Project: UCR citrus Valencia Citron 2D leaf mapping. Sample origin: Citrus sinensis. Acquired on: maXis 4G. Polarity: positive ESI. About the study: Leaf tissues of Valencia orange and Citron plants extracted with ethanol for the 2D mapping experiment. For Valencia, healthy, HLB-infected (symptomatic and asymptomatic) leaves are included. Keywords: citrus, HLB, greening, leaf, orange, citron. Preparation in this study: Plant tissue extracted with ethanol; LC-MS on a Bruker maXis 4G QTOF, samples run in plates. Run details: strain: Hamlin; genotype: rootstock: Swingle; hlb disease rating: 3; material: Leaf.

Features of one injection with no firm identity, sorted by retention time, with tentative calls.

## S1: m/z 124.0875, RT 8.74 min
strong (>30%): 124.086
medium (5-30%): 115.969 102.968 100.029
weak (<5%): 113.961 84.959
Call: Likely formula C6H9N3 ([M+H]+, ion C6H10N3+).

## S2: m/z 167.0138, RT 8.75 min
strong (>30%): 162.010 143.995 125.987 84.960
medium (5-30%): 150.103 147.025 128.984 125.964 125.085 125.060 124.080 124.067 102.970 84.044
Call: Likely calcium adduct ion: CaC5H7N2O2+.

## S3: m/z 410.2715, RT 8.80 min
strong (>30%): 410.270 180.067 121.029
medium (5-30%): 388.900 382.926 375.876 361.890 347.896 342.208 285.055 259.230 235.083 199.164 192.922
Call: Tentative composition C26H36NO3+. This scan alone may not settle the call.

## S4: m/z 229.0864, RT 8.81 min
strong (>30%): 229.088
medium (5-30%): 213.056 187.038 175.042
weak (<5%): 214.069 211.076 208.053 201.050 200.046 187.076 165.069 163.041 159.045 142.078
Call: Composition C14H13O3+; not identified further.

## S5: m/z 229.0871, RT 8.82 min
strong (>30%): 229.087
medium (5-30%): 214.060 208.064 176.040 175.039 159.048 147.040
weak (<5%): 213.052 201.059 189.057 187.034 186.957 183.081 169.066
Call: Tentative composition C14H13O3+.

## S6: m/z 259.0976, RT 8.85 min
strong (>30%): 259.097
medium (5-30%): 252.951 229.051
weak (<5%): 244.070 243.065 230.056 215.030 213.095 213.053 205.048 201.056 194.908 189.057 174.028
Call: Likely formula C15H14O4 ([M+H]+, ion C15H15O4+).

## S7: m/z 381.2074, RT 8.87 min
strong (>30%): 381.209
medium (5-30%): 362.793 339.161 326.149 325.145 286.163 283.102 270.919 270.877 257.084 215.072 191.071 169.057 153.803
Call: Tentative composition C24H29O4+. This scan alone may not settle the call.

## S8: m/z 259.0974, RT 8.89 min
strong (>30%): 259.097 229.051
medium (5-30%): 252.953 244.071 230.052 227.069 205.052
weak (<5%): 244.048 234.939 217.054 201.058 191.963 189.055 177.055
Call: Likely formula C15H14O4 ([M+H]+, ion C15H15O4+).
Peak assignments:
177.055 C10H9O3+ (C5H6O lost)
189.055 C11H9O3+ (C4H6O lost)
205.052 C11H9O4+ (C4H6 lost)
227.069 C14H11O3+ (CH4O lost)
229.051 C13H9O4+ (C2H6 lost)
259.097 precursor
Candidates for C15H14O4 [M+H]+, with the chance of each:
5-Methoxyseselin, COc1cc2c(c3oc(=O)ccc13)C=CC(C)(C)O2: 9%
Xanthoxyletin, COc1c2c(cc3oc(=O)ccc13)OC(C)(C)C=C2: 8%
Alloxanthoxyletin, COc1cc2oc(=O)ccc2c2c1C=CC(C)(C)O2: 6%
something else: 77%
